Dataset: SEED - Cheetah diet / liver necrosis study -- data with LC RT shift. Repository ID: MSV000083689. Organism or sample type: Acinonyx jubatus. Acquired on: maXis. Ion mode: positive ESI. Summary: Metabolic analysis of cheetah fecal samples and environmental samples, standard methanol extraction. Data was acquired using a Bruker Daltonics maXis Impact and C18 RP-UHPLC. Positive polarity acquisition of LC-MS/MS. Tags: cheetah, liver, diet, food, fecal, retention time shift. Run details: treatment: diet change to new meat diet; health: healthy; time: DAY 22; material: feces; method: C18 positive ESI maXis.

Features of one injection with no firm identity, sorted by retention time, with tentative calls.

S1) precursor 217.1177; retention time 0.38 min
215.1370 8%
156.9846 13%
146.9948 8%
128.9652 10%
116.0704 100% [C5H10NO2+ (C4H7NO2 lost)]
110.9753 18%
86.0951 15%
84.0802 13% [C5H10N+ (C4H7NO4 lost)]
74.0596 18% [C3H8NO+ (C6H9NO3 lost)]
70.0651 33% [C4H8N+ (C5H9NO4 lost)]
Best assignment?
[M+H]+ of C9H16N2O4; probably H-thr-pro-oh, CC(O)C(N)C(=O)N1CCCC1C(=O)O or a near isomer. Likely class: Carboxylic acids and derivatives. This scan alone may not settle the call. (p = 0.80).
Possible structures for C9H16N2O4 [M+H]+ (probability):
H-thr-pro-oh, CC(O)C(N)C(=O)N1CCCC1C(=O)O (0.80)
not listed (0.20)

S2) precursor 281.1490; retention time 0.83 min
182.0804 7% [C9H12NO3+ (C5H9NO lost)]
165.0547 21% [C9H9O3+ (C5H12N2O lost)]
147.0431 8% [C9H7O2+ (C5H14N2O2 lost)]
136.0748 100% [C8H10NO+ (C6H11NO3 lost)]
132.0645 8% [C5H10NO3+ (C9H11NO lost)]
120.0797 21% [C8H10N+ (C6H11NO4 lost)]
119.0483 24% [C8H7O+ (C6H14N2O3 lost)]
110.0704 6%
91.0550 17%
72.0804 14% [C4H10N+]
What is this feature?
Ion C14H21N2O4+, likely [M+H]+ of C14H20N2O4; structure open. (p = 0.94).
Possible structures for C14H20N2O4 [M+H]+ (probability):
Val-Tyr, CC(C)C(N)C(=O)NC(Cc1ccc(O)cc1)C(=O)O (0.13)
2-(5-aminopentanoylamino)-3-(4-hydroxyphenyl)propanoic acid, NCCCCC(=O)NC(Cc1ccc(O)cc1)C(=O)O (0.09)
Tyrosyl-Valine, CC(C)C(NC(=O)C(N)Cc1ccc(O)cc1)C(=O)O (0.06)
not listed (0.72)

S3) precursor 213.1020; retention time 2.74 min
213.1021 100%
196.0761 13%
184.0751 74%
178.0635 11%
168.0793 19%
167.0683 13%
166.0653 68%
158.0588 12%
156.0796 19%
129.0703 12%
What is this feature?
Precursor loses NH3 to 196.0761, H2O + NH3 to 178.0635, CH3NO to 168.0793. Tentative formulas, best first: C13H13N2O+ 0.92. If right, neutral C13H12N2O, [M+H]+. Under C13H13N2O+: fragments: 196.0761 C13H10NO+, 184.0751 C12H10NO+, 166.0653 C12H8N+, 158.0588 C10H8NO+, 156.0796 C11H10N+, 129.0703 C10H9+. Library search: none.

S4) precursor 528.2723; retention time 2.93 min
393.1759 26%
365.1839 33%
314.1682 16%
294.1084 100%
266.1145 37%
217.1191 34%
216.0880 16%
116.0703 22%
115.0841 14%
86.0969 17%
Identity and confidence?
Small ions: 116.0703 C5H10NO2+, 86.0969 C5H12N+. Formula: undetermined. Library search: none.

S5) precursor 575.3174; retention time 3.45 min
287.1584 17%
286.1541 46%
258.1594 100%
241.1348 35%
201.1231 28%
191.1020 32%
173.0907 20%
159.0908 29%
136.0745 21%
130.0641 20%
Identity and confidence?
Small ions: 159.0908 C10H11N2+, 130.0641 C9H8N+. Formula: undetermined. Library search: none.

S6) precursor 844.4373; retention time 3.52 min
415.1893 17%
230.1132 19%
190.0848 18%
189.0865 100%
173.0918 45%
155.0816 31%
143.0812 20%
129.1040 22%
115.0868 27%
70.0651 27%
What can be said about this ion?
Small ions: 173.0918 C7H13N2O3+, 155.0816 C7H11N2O2+, 143.0812 C6H11N2O2+, 115.0868 C5H11N2O+, 70.0651 C4H8N+. Formula: undetermined. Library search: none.

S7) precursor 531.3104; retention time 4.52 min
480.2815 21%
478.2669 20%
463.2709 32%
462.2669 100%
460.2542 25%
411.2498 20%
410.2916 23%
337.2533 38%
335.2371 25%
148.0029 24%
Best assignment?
Best ion formula, uncertain: C26H47N2O7S+.

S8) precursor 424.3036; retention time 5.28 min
373.2726 12%
372.2615 25%
371.2581 100% [C24H35O3+ (2 H2O + NH3 lost)]
355.2631 21%
354.2522 9%
353.2474 30% [C24H33O2+ (H9NO3 lost)]
335.2365 13% [C24H31O+ (H11NO4 lost)]
259.1692 6%
211.1507 6%
159.1169 6% [C12H15+]
What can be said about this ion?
[M+NH4]+ of C24H38O5; probably 3-Dehydrocholic acid, CC(CCC(=O)O)C1CCC2C3C(O)CC4CC(=O)CCC4(C)C3CC(O)C12C or a near isomer. (p = 0.84).
Possible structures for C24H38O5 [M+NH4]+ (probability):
3-Dehydrocholic acid, CC(CCC(=O)O)C1CCC2C3C(O)CC4CC(=O)CCC4(C)C3CC(O)C12C (0.37)
not listed (0.63)

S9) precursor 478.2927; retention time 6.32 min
431.2452 3%
395.2379 3%
308.2852 6%
307.2826 26%
306.2794 100% [C20H36NO+ (C3H9O6P lost)]
184.0721 12% [C5H15NO4P+]
104.1072 4%
Annotation?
Tentatively GP-NAE 18:2, CCCCCC=CCC=CCCCCCCCC(=O)NCCOP(=O)(O)OCC(O)CO or a related isomer (C23H44NO7P, [M+H]+). Likely class: Glycerophospholipids. (p = 0.57).
Possible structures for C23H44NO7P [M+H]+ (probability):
GP-NAE 18:2, CCCCCC=CCC=CCCCCCCCC(=O)NCCOP(=O)(O)OCC(O)CO (0.57)
not listed (0.43)
